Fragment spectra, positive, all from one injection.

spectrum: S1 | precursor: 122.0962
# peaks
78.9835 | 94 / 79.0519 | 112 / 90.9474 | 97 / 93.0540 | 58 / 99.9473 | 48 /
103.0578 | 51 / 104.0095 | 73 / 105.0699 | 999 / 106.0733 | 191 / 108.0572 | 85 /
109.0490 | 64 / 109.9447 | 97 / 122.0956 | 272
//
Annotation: The ion is C8H12N+. Likely class: Benzene and substituted derivatives. A better scan would help confirm this. Confidence 0.97. Observed at 76 s.
Peak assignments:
  105.0699 C8H9+ (NH3 lost)
  122.0956 C8H12N+ (precursor)

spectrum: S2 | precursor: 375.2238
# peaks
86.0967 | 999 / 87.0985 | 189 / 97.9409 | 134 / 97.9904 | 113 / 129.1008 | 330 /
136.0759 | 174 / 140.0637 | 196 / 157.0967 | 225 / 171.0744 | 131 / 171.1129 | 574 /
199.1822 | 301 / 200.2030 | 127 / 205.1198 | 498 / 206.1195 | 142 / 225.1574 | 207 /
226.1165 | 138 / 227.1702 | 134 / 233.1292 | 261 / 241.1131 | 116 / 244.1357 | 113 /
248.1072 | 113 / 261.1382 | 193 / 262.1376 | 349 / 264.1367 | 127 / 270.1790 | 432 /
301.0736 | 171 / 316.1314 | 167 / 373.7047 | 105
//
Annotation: Ion formula probably C16H31N4O6+. Confidence 0.61. Observed at 60 s.
Peak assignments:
  86.0967 C5H12N+
  129.1008 C6H13N2O+
  136.0759 C8H10NO+
  157.0967 C7H13N2O2+
  171.1129 C8H15N2O2+
  205.1198 C11H15N3O+•
  225.1574 C12H21N2O2+ (C4H10N2O4 lost)
  226.1165 C10H16N3O3+ (C6H15NO3 lost)
  233.1292 C13H17N2O2+ (C3H14N2O4 lost)
  241.1131 C6H17N4O6+ (C10H14 lost)
  262.1376 C10H20N3O5+ (C6H11NO lost)
  270.1790 C13H24N3O3+ (C3H7NO3 lost)

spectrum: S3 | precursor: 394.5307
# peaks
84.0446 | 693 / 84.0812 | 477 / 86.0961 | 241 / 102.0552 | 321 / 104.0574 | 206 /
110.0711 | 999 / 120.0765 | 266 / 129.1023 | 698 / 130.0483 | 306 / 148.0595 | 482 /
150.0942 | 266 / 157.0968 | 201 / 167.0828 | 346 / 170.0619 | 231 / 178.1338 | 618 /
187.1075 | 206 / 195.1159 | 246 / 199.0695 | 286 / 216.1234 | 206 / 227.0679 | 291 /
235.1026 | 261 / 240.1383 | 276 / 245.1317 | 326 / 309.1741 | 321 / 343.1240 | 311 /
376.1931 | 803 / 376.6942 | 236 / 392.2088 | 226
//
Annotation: By mass alone: 102.0552 C4H8NO2+, 86.0961 C5H12N+, 84.0812 C5H10N+, 84.0446 C4H6NO+. Commonly read as 86.0961 (leucine or isoleucine immonium), 84.0812 (lysine or pipecolate immonium), 84.0446 (glutamate or glutamine fragment), though other structures fit. No formula scored well. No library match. Observed at 62 s.

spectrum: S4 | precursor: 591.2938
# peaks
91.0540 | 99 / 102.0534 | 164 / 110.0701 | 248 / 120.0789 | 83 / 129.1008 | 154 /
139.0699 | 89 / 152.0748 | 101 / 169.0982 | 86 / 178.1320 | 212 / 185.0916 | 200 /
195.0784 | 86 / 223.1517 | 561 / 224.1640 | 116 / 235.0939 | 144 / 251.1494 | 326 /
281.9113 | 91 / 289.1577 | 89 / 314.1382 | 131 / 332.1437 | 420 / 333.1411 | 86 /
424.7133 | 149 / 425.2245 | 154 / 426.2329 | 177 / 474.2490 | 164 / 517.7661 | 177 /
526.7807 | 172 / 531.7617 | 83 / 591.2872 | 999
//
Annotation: By mass alone: 91.0540 C7H7+. Commonly read as 91.0540 (benzyl or tropylium), though other structures fit. No formula scored well. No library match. Observed at 65 s.

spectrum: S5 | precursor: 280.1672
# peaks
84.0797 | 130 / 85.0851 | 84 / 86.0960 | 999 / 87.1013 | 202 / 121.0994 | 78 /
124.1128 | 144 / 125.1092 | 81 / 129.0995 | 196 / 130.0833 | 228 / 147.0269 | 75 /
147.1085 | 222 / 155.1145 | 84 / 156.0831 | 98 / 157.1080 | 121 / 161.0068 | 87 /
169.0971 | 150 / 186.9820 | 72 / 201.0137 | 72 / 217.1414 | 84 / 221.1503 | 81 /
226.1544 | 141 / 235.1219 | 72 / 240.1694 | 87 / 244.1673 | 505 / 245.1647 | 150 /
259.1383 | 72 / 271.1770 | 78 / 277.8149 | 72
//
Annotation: Ion formula probably C14H22N3O3+. A better scan would help confirm this. Confidence 0.85. Observed at 59 s.
Peak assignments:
  84.0797 C5H10N+ (C9H12N2O3 lost)
  86.0960 C5H12N+ (C9H10N2O3 lost)
  124.1128 C8H14N+ (C6H8N2O3 lost)
  169.0971 C8H13N2O2+ (C6H9NO lost)
  226.1544 C11H20N3O2+ (C3H2O lost)

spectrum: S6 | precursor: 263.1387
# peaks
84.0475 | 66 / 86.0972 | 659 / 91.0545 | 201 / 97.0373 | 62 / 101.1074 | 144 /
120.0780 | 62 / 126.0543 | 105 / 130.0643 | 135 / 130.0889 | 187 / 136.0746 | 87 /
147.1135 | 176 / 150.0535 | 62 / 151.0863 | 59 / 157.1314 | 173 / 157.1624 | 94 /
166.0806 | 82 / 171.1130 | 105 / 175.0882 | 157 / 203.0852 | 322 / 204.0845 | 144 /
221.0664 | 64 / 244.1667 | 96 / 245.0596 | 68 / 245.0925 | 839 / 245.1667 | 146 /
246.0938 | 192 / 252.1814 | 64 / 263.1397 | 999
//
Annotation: Ion formula probably C14H19N2O3+. A better scan would help confirm this. Observed at 64 s.

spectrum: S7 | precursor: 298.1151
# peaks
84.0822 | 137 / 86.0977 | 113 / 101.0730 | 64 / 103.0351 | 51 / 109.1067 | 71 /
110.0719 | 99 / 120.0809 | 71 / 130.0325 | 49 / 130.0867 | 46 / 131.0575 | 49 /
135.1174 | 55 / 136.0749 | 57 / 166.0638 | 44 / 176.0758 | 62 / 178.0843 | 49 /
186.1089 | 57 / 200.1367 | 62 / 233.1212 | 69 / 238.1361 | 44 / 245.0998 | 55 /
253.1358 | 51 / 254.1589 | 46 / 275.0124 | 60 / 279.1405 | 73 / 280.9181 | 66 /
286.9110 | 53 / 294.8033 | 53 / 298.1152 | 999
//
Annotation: The ion is C14H17N3NaO3+. This ion alone may not settle the call. Observed at 66 s.

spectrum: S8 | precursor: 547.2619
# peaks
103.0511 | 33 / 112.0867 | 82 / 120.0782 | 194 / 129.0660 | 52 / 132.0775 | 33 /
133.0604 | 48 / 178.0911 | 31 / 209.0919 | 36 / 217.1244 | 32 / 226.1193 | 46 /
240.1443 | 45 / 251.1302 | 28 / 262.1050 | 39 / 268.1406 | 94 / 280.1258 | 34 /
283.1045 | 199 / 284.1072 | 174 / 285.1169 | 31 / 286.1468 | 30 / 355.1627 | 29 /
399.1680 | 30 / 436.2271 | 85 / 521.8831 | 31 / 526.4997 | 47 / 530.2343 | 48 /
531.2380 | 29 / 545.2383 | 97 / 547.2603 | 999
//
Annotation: Likely formula C24H34N8O7 ([M+H]+, ion C24H35N8O7+). Likely class: Polypeptides. A better scan would help confirm this. Confidence 0.87. Observed at 78 s.
Peak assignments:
  103.0511 C3H7N2O2+
  112.0867 C5H10N3+
  129.0660 C5H9N2O2+
  133.0604 C4H9N2O3+
  209.0919 C10H13N2O3+
  268.1406 C11H18N5O3+
  436.2271 C19H30N7O5+ (C5H5NO2 lost)
  530.2343 C24H32N7O7+ (NH3 lost)
  531.2380 C24H33N7O7+•
  547.2603 C24H35N8O7+ (precursor)
Chance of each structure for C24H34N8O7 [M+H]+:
  0.14 N=C(N)NCCCC(NC(=O)C1CCC(=O)N1)C(=O)NC(Cc1ccccc1)C(=O)NC(CC(N)=O)C(=O)O (in silico)
  0.86 other

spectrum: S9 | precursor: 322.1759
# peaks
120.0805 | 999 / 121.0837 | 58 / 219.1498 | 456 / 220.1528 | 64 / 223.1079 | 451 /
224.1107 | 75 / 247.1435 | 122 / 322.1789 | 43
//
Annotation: [M+H]+ of C16H23N3O4; probably Val-Phe-Gly, CC(C)C(N)C(=O)NC(Cc1ccccc1)C(=O)NCC(=O)O or a near isomer. Likely class: Polypeptides. Confidence 0.79. Observed at 67 s.
Peak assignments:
  120.0805 C8H10N+
  219.1498 C13H19N2O+ (C3H5NO3 lost)
  223.1079 C11H15N2O3+ (C5H9NO lost)
  247.1435 C14H19N2O2+ (C2H5NO2 lost)
  322.1789 C16H24N3O4+ (precursor)
Chance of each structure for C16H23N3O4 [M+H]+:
  0.79 Val-Phe-Gly, CC(C)C(N)C(=O)NC(Cc1ccccc1)C(=O)NCC(=O)O
  0.21 other

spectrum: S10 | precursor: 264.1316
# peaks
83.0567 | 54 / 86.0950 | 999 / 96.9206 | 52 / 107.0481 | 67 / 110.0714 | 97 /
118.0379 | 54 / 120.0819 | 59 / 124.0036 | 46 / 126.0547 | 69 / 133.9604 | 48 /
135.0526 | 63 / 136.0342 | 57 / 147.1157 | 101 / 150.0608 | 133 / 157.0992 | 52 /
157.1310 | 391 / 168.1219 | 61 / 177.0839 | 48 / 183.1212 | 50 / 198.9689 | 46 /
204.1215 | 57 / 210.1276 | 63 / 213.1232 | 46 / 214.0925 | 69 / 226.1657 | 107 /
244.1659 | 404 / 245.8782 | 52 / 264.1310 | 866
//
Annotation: The ion is C11H19N3NaO3+. This ion alone may not settle the call. Observed at 59 s.

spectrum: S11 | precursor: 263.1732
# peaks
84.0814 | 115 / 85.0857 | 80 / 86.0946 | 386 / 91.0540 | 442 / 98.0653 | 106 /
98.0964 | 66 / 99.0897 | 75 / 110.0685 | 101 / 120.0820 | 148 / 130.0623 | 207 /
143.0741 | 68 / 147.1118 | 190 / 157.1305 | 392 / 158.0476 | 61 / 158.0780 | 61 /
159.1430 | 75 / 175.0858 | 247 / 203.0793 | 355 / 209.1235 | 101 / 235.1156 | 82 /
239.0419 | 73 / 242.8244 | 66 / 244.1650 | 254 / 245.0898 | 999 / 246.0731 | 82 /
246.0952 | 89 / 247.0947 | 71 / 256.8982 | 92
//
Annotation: By mass alone: 147.1118 C6H15N2O2+, 98.0964 C6H12N+, 91.0540 C7H7+, 84.0814 C5H10N+. Commonly read as 91.0540 (benzyl or tropylium), though other structures fit. No formula scored well. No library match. Observed at 66 s.

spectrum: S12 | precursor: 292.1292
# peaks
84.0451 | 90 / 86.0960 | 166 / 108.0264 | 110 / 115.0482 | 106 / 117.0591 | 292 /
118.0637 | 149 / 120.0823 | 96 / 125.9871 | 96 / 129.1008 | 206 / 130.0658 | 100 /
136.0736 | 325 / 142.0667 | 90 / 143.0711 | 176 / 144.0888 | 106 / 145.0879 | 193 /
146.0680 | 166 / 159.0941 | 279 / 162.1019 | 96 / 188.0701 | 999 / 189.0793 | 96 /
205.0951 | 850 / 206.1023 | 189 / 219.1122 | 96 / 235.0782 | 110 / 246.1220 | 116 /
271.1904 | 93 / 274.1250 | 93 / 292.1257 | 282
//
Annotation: Likely formula C14H17N3O4 ([M+H]+, ion C14H18N3O4+). Confidence 0.82. Observed at 73 s.
Peak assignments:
  84.0451 C4H6NO+
  86.0960 C5H12N+
  118.0637 C8H8N+ (C6H10N2O4 lost)
  129.1008 C6H13N2O+ (C8H5NO3 lost)
  130.0658 C9H8N+ (C5H10N2O4 lost)
  145.0879 C10H11N+•
  162.1019 C9H12N3+ (C5H6O4 lost)
  188.0701 C11H10NO2+ (C3H8N2O2 lost)
  205.0951 C11H13N2O2+ (C3H5NO2 lost)
  219.1122 C12H15N2O2+ (C2H3NO2 lost)
  246.1220 C13H16N3O2+ (CH2O2 lost)
  292.1257 C14H18N3O4+ (precursor)
Chance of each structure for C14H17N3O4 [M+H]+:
  0.38 NC(CO)C(=O)NC(Cc1c[nH]c2ccccc12)C(=O)O
  0.05 NCC1CN(c2ccc(N3CCOCC3=O)cc2)C(=O)O1
  0.57 other

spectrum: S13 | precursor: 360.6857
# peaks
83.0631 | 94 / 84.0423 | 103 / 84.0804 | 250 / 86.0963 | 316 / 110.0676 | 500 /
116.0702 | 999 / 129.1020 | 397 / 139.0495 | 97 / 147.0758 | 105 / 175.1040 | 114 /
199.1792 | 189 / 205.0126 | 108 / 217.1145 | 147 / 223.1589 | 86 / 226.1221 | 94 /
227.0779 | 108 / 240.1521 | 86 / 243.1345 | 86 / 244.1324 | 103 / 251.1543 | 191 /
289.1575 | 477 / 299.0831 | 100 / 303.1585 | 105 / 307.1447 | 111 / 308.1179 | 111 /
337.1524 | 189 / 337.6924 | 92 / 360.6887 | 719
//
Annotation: By mass alone: 139.0495 C6H7N2O2+, 116.0702 C5H10NO2+, 86.0963 C5H12N+, 84.0804 C5H10N+. Commonly read as 86.0963 (leucine or isoleucine immonium), 84.0804 (lysine or pipecolate immonium), though other structures fit. No formula scored well. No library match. Observed at 70 s.

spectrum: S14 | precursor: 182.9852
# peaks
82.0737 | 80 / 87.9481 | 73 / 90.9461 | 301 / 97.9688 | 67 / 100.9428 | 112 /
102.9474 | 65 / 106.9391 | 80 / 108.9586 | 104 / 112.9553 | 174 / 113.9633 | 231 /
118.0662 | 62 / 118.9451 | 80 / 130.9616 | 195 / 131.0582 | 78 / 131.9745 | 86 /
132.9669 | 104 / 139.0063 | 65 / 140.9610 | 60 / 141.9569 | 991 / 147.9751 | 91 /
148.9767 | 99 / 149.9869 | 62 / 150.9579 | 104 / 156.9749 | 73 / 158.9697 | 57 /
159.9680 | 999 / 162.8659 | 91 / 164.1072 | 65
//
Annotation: Reads as inorganic or metal-containing ion. Confidence 0.80. Observed at 68 s.

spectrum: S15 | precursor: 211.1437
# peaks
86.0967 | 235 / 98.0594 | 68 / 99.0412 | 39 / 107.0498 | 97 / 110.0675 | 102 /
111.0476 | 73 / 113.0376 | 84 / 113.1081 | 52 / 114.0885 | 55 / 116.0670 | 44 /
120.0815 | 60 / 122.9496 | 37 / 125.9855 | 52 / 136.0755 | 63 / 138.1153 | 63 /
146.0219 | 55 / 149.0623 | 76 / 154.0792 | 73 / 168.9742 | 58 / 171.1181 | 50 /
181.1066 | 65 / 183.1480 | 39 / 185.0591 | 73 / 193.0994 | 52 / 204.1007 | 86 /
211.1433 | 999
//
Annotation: Likely formula C11H18N2O2 ([M+H]+, ion C11H19N2O2+). Observed at 60 s.

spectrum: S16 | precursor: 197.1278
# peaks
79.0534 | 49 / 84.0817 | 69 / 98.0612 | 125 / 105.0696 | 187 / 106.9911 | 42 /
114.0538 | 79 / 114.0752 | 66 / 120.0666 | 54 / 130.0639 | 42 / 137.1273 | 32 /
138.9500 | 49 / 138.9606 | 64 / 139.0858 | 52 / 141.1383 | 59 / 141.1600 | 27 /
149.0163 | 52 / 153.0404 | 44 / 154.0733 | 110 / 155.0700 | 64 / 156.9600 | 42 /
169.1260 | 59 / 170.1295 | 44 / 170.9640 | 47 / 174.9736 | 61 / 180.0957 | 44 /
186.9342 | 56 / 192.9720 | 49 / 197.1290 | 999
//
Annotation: Ion formula probably C10H17N2O2+. May be an in-source fragment. Observed at 77 s.

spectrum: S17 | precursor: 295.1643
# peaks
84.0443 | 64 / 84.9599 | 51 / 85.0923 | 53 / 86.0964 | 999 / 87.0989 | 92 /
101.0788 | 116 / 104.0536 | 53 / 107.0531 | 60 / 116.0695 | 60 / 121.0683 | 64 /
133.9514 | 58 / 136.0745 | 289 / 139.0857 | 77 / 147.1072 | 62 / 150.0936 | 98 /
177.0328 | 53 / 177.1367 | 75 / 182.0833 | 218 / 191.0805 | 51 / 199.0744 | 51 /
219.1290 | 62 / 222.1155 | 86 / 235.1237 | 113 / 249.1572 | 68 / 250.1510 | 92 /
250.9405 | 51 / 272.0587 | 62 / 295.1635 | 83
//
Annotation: Likely formula C15H22N2O4 ([M+H]+, ion C15H23N2O4+). Likely class: Carboxylic acids and derivatives. Confidence 0.88. Observed at 63 s.
Peak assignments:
  84.0443 C4H6NO+
  86.0964 C5H12N+
  116.0695 C5H10NO2+ (C10H13NO2 lost)
  136.0745 C8H10NO+ (C7H13NO3 lost)
  139.0857 C7H11N2O+ (C8H12O3 lost)
  177.1367 C11H17N2+ (C4H6O4 lost)
  182.0833 C12H10N2+•
  191.0805 C10H11N2O2+ (C5H12O2 lost)
  199.0744 C13H11O2+ (C2H12N2O2 lost)
  249.1572 C14H21N2O2+ (CH2O2 lost)
  295.1635 C15H23N2O4+ (precursor)
Chance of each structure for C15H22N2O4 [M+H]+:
  0.15 H-Leu-Tyr-OH, CC(C)CC(N)C(=O)NC(Cc1ccc(O)cc1)C(=O)O
  0.04 Ile-Tyr, CCC(C)C(N)C(=O)NC(Cc1ccc(O)cc1)C(=O)O
  0.81 other

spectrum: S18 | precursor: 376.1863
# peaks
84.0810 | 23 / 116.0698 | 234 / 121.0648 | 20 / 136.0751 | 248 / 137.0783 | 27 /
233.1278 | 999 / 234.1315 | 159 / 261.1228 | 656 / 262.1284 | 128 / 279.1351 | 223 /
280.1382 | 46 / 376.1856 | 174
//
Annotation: [M+H]+ of C19H25N3O5; probably Pro-Tyr-Pro, O=C(NC(Cc1ccc(O)cc1)C(=O)N1CCCC1C(=O)O)C1CCCN1 or a near isomer. Confidence 0.74. Observed at 63 s.
Peak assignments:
  116.0698 C5H10NO2+
  136.0751 C8H10NO+
  233.1278 C13H17N2O2+ (C6H9NO3 lost)
  261.1228 C14H17N2O3+ (C5H9NO2 lost)
  376.1856 C19H26N3O5+ (precursor)
Chance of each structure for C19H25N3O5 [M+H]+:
  0.74 Pro-Tyr-Pro, O=C(NC(Cc1ccc(O)cc1)C(=O)N1CCCC1C(=O)O)C1CCCN1
  0.26 other

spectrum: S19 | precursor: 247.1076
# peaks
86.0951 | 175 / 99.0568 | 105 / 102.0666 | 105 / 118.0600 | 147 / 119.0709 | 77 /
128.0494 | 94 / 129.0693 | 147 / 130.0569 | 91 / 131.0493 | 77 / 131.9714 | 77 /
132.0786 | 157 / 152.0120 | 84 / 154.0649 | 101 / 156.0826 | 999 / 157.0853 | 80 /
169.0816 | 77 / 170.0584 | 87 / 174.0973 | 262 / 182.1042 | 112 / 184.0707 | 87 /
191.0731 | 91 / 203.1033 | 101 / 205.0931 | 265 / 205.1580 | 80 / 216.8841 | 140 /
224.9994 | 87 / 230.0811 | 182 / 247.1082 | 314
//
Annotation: Likely formula C13H14N2O3 ([M+H]+, ion C13H15N2O3+). Much of the strong signal is not assigned to this ion. Observed at 75 s.

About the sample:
Study organism: Homo sapiens
Instrument: maXis
Sample metadata: setting: anaerobic; strain: Olsenella sp. F0356; material: culture supernatant; method: C18 reverse phase, positive ESI, maXis Impact HD; medium: tryptic soy broth; extract: SPE, 100% methanol elution
Dataset: HMP cultures full set
Repository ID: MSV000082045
